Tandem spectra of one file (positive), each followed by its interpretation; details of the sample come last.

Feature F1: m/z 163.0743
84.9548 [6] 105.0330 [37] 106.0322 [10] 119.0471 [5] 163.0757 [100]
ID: Tentative composition C10H11O2+. Retention 346 s.
Fragment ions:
  163.0757: C10H11O2+ (precursor)
  105.0330: C7H5O+ loss of C3H6O
Candidates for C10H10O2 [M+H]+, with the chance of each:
  25% Allyl benzoate, C=CCOC(=O)c1ccccc1
  4% Benzoylacetone, CC(=O)CC(=O)c1ccccc1
  71% other

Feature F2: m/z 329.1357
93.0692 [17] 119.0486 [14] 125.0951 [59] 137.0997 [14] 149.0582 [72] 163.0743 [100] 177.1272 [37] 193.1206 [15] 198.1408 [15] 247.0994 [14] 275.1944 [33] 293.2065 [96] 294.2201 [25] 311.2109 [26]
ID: Tentative composition C19H21O5+. This scan alone may not settle the call. Retention 346 s.

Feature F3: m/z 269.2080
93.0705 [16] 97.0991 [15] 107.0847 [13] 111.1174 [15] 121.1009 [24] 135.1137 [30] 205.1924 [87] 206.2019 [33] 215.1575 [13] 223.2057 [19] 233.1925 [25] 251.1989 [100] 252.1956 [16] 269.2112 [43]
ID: Tentative composition C16H29O3+. This scan alone may not settle the call. Retention 348 s.
Fragment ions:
  269.2112: C16H29O3+ (precursor)
  251.1989: C16H27O2+ loss of H2O
  233.1925: C16H25O+ loss of 2 H2O
  223.2057: C15H27O+ loss of CH2O2
  121.1009: C9H13+ loss of C7H16O3
  111.1174: C8H15+ loss of C8H14O3
  107.0847: C8H11+ loss of C8H18O3
  93.0705: C7H9+ loss of C9H20O3

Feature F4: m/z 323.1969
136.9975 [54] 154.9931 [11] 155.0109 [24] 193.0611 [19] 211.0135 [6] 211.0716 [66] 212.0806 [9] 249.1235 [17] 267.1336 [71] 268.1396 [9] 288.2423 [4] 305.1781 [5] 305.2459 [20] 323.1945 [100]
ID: [M+H]+ of C15H31O5P; best candidate, uncertain: butyl 3-dibutoxyphosphorylpropanoate, CCCCOC(=O)CCP(=O)(OCCCC)OCCCC. This scan alone may not settle the call. Retention 349 s.
Fragment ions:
  323.1945: C15H32O5P+ (precursor)
  267.1336: C11H24O5P+ loss of C4H8
  249.1235: C11H22O4P+ loss of C4H10O
  211.0716: C7H16O5P+ loss of C8H16
  193.0611: C7H14O4P+ loss of C8H18O
  155.0109: C3H8O5P+ loss of C12H24
Candidates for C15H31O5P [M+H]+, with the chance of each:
  67% butyl 3-dibutoxyphosphorylpropanoate, CCCCOC(=O)CCP(=O)(OCCCC)OCCCC
  33% other

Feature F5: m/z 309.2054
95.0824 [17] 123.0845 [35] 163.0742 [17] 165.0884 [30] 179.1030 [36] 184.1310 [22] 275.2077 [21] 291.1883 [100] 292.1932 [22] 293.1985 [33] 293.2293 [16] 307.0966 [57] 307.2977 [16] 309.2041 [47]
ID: Tentative composition C18H29O4+. This scan alone may not settle the call. Much of the strong signal is not assigned to this ion. Retention 349 s.

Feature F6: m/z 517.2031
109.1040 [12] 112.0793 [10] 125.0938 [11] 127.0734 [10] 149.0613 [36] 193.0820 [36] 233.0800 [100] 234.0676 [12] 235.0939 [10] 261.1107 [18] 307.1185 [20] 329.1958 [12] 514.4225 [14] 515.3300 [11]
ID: Tentative composition C27H33O10+. Class: Benzene and substituted derivatives. This scan alone may not settle the call. Retention 351 s.
Fragment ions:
  307.1185: C16H19O6+
  261.1107: C15H17O4+
  233.0800: C13H13O4+
  149.0613: C9H9O2+
Candidates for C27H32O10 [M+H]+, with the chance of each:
  11% O=C(CCCC(=O)OCCOCCOC(=O)c1ccccc1)OCCOCCOC(=O)c1ccccc1 (in silico)
  89% other

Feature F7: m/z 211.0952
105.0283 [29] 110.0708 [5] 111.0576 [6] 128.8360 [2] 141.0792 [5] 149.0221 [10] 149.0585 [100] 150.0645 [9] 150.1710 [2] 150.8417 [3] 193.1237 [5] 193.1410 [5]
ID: Likely 2-(2-Hydroxyethoxy)ethyl benzoate, O=C(OCCOCCO)c1ccccc1 (C11H14O4, [M+H]+). This scan alone may not settle the call. Retention 351 s.
Fragment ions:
  149.0585: C9H9O2+ (*CCOC(=O)c1ccccc1)
  149.0221: C8H5O3+ loss of C3H10O
Candidates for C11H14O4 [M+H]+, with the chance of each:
  77% 2-(2-Hydroxyethoxy)ethyl benzoate, O=C(OCCOCCO)c1ccccc1
  23% other

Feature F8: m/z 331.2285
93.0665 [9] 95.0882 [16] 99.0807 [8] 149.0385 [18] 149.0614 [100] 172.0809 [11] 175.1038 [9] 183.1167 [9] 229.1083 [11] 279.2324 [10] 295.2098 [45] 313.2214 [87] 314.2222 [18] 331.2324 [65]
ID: Precursor loses H2O to 313.2214, 2 H2O to 295.2098. Tentative formulas, best first: C18H35O3S+ (49% of fragment height). Retention 353 s.

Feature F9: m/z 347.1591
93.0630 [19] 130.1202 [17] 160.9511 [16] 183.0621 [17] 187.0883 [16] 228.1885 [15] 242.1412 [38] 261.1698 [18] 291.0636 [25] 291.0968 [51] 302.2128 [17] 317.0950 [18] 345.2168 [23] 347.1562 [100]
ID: Tentative composition C14H29NaO6P+. Another ion of the same compound would help confirm this. Retention 354 s.

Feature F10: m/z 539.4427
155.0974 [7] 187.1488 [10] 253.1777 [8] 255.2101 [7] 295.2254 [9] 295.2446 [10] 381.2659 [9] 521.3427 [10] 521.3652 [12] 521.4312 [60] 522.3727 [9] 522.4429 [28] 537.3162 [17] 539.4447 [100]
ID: Tentative composition C36H59O3+. Another ion of the same compound would help confirm this. Retention 355 s.
Fragment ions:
  539.4447: C36H59O3+ (precursor)
  521.4312: C36H57O2+ loss of H2O
  295.2446: C22H31+
  295.2254: C18H31O3+
  255.2101: C19H27+
  253.1777: C15H25O3+
  187.1488: C14H19+

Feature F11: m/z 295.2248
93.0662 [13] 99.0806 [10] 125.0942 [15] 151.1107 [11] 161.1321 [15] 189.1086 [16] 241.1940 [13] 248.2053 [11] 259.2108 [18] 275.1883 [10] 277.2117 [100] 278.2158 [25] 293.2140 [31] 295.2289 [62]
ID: Ion formula C18H31O3+; adduct and structure open. Retention 356 s.

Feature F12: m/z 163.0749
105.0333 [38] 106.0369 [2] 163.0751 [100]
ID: Ion formula C10H11O2+; adduct and structure open. Retention 357 s.
Fragment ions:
  163.0751: C10H11O2+ (precursor)
  105.0333: C7H5O+ loss of C3H6O
Candidates, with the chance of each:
  38% Allyl benzoate, C=CCOC(=O)c1ccccc1 as [M+H]+
  11% Benzoylacetone, CC(=O)CC(=O)c1ccccc1 as [M+H]+
  6% 3-hydroxypropyl benzoate, O=C(OCCCO)c1ccccc1 as [M+H-H2O]+
  45% other

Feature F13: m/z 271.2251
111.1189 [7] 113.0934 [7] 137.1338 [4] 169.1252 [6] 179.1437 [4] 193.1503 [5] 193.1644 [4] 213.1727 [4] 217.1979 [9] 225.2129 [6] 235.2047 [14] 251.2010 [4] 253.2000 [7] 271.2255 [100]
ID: Ion formula C16H31O3+; adduct and structure open. This scan alone may not settle the call. Retention 360 s.

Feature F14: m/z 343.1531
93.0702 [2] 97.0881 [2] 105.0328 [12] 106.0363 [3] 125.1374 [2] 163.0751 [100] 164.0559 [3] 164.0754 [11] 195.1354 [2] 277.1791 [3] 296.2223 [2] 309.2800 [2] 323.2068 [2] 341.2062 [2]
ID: [M+H]+ of C20H22O5; a weak lead is Di(propylene glycol) dibenzoate, CC(COCC(C)OC(=O)c1ccccc1)OC(=O)c1ccccc1 or something close to it. This scan alone may not settle the call. Retention 360 s.
Fragment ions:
  163.0751: C10H11O2+ loss of C10H12O3
  105.0328: C7H5O+
Candidates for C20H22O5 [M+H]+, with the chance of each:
  38% Di(propylene glycol) dibenzoate, CC(COCC(C)OC(=O)c1ccccc1)OC(=O)c1ccccc1
  5% 2-(2-benzoyloxypropoxy)propyl benzoate, CC(COC(=O)c1ccccc1)OCC(C)OC(=O)c1ccccc1
  4% 3-(3-benzoyloxypropoxy)propyl benzoate, O=C(OCCCOCCCOC(=O)c1ccccc1)c1ccccc1
  53% other

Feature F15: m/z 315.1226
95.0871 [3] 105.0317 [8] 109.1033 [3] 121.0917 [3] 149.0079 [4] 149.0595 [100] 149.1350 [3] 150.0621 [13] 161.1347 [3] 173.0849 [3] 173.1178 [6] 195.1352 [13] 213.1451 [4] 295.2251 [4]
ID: Likely Diethylene glycol dibenzoate, O=C(OCCOCCOC(=O)c1ccccc1)c1ccccc1 (C18H18O5, [M+H]+). This scan alone may not settle the call. Retention 360 s.
Fragment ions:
  149.0595: C9H9O2+ (*CCOC(=O)c1ccccc1)
Candidates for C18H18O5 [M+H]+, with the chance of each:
  76% Diethylene glycol dibenzoate, O=C(OCCOCCOC(=O)c1ccccc1)c1ccccc1
  24% other

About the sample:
Organism: Homo sapiens
Acquired on: maXis
Run details: method: reverse phase C18, positive ESI, maXis II; extract: 80% methanol; treatment: decomposition of donor body outdoors; material: skin swab; clinical group: deceased
Project: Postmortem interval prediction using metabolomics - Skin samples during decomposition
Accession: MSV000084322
